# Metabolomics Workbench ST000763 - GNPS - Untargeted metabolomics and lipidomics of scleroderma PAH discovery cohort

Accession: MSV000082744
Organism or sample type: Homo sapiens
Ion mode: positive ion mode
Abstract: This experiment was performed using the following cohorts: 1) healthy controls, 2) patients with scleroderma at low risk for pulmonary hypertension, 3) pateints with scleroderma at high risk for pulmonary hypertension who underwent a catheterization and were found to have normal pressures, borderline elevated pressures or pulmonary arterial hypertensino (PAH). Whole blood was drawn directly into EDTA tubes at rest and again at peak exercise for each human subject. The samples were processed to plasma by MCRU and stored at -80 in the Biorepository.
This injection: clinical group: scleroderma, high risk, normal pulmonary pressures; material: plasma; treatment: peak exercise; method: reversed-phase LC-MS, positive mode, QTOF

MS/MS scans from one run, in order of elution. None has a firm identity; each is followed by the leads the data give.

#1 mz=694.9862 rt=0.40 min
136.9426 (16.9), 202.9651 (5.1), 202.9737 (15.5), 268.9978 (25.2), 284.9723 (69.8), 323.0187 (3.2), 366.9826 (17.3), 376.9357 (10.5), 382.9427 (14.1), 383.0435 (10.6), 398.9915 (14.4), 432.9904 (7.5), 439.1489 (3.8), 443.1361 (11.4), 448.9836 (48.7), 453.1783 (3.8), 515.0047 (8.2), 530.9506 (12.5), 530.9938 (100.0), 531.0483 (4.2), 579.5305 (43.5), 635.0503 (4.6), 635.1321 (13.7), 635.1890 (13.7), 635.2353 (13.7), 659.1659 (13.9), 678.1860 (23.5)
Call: Likely inorganic or metal-containing ion. This scan alone may not settle the call.

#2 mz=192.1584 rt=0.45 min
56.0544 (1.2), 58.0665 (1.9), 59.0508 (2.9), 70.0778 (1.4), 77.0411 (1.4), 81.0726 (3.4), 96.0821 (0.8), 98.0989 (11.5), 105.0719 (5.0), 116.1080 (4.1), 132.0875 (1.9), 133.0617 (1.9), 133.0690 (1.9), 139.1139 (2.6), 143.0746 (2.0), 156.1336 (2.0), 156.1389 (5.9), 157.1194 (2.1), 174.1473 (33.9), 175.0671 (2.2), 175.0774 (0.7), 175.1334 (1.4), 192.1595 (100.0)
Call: Ion formula C9H22NO3+; adduct and structure open. This scan alone may not settle the call.

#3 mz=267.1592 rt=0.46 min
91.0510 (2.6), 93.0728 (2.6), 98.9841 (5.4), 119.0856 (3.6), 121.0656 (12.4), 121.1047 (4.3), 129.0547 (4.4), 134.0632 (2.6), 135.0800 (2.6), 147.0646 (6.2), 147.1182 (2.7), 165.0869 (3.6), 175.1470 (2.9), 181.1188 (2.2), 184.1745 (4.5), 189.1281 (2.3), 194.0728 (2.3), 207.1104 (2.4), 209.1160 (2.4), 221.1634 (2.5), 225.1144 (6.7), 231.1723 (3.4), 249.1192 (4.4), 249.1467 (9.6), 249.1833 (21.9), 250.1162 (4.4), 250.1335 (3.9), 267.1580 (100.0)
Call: Ion C15H23O4+, likely [M+H]+ of C15H22O4; structure open.

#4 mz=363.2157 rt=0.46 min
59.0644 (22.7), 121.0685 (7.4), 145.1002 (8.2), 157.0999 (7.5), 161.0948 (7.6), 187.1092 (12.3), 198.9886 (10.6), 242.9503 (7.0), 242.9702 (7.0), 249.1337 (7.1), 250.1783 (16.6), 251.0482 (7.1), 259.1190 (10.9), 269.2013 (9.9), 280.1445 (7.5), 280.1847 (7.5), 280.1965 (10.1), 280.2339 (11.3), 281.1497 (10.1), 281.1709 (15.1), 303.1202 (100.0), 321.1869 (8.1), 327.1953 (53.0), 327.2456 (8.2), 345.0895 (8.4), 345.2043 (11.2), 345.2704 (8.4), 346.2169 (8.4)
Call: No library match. No confident formula. Precursor loses 2 H2O to 327.1953.

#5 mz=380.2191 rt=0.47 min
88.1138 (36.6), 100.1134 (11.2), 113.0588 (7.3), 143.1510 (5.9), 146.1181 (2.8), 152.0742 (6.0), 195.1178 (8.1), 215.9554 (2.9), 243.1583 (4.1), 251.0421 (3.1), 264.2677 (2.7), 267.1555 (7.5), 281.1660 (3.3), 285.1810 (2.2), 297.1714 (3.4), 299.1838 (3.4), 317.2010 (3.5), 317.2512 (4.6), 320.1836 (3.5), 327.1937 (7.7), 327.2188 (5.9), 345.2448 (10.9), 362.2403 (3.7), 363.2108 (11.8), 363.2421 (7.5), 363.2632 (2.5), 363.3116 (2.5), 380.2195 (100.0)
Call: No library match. No confident formula. By mass alone: 146.1181 C7H16NO2+.

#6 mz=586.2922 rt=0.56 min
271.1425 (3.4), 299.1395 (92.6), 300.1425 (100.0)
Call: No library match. Ranked ion formulas (unconfirmed): C30H46NNaO7P+ 0.26.

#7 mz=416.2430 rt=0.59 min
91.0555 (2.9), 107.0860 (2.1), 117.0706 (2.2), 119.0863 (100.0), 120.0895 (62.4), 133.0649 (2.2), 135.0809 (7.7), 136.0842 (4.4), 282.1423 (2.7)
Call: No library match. No confident formula. By mass alone: 135.0809 C9H11O+, 119.0863 C9H11+.

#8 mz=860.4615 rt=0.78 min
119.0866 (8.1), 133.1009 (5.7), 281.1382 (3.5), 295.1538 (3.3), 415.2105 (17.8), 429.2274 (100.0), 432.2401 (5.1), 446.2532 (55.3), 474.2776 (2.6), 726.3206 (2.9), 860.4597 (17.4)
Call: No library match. No confident formula. By mass alone: 133.1009 C10H13+, 119.0866 C9H11+.

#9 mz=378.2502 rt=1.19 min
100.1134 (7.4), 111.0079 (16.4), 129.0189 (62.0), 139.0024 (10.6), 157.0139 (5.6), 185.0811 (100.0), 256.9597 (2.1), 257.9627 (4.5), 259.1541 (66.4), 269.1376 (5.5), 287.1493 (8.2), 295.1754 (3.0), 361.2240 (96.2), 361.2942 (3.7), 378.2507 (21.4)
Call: Likely Tributyl citrate, CCCCOC(=O)CC(O)(CC(=O)OCCCC)C(=O)OCCCC (C18H32O7, [M+NH4]+).
Peaks:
- 378.2507 C18H36NO7+ (precursor)
- 361.2240 C18H33O7+
- 259.1541 C13H23O5+
- 185.0811 C9H13O4+
- 157.0139 C6H5O5+
- 129.0189 C5H5O4+
- 111.0079 C5H3O3+
Chance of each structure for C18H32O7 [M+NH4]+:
- 0.71 Tributyl citrate, CCCCOC(=O)CC(O)(CC(=O)OCCCC)C(=O)OCCCC
- 0.08 dibutyl 2-(1-butylperoxyethenyl)-2-hydroxybutanedioate, C=C(OOCCCC)C(O)(CC(=O)OCCCC)C(=O)OCCCC
- 0.07 tris(2-methylpropyl) 2-hydroxypropane-1,2,3-tricarboxylate, CC(C)COC(=O)CC(O)(CC(=O)OCC(C)C)C(=O)OCC(C)C
- 0.04 CCCCOC(=O)CC(O)(CC(=O)OCC(C)C)C(=O)OCCCC
- 0.03 tributyl 1-hydroxypropane-1,2,3-tricarboxylate, CCCCOC(=O)CC(C(=O)OCCCC)C(O)C(=O)OCCCC
- 0.07 other

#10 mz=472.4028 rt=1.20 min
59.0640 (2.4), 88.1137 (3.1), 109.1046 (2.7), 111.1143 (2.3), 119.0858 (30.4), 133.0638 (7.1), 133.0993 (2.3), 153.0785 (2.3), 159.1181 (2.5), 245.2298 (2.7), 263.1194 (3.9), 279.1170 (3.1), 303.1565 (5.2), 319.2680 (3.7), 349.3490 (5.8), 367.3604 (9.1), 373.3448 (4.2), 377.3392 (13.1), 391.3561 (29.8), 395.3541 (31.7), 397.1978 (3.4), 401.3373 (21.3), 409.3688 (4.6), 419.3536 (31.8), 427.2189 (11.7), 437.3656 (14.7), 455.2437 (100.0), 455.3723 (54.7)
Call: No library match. No confident formula. Precursor loses H2O + NH3 to 437.3656. By mass alone: 119.0858 C9H11+.

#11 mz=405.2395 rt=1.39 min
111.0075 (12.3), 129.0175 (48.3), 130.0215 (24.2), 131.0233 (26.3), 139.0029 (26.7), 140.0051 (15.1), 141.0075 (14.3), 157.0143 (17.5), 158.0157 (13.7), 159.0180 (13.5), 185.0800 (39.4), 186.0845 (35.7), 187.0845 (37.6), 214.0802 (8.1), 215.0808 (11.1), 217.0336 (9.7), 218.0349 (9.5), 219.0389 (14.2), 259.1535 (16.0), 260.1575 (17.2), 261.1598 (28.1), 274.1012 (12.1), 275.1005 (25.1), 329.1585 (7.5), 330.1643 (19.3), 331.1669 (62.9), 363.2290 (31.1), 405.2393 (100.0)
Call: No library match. No confident formula. Precursor loses C2H2O to 363.2290. By mass alone: 111.0075 C5H3O3+.

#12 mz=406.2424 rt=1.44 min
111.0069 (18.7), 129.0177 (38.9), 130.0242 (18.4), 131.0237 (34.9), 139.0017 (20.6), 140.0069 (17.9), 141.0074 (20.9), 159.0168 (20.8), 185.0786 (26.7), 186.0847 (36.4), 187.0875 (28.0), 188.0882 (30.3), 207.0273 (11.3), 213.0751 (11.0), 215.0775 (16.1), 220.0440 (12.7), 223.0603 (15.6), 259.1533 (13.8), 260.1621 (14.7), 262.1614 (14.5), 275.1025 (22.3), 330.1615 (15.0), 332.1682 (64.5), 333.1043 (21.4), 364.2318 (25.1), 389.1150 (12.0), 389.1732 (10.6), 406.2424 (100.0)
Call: Likely siloxane background ion. This scan alone may not settle the call.

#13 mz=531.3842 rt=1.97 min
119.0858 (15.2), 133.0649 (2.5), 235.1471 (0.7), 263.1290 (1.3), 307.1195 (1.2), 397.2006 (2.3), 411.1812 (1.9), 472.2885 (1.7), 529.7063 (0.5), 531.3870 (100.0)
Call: Ion C27H56NaO8+, likely [M+Na]+ of C27H56O8; structure open. Likely class: Organooxygen compounds. Another ion of the same compound would help confirm this.
Peaks:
- 531.3870 C27H56NaO8+ (precursor)
- 133.0649 C9H9O+
- 119.0858 C9H11+

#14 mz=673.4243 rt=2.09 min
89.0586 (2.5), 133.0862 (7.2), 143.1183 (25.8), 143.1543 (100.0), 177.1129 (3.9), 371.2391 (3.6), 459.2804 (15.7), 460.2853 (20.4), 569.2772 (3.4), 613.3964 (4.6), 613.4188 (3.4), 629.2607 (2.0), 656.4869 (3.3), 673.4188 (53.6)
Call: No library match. No confident formula. By mass alone: 143.1543 C8H19N2+, 143.1183 C7H15N2O+, 133.0862 C6H13O3+.

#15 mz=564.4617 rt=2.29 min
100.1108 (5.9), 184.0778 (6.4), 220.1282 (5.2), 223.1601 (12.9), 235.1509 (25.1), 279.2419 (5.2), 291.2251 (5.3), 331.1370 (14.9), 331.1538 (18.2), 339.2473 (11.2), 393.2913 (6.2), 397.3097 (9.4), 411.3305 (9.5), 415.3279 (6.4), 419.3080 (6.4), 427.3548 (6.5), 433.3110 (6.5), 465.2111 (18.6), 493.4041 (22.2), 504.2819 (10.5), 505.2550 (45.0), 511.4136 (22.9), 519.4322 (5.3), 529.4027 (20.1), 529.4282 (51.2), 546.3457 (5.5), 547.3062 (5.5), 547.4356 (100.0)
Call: Ion formula probably C34H62NO5+.
Peaks:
- 547.4356 C34H59O5+
- 529.4282 C34H57O4+
- 511.4136 C34H55O3+
- 493.4041 C34H53O2+
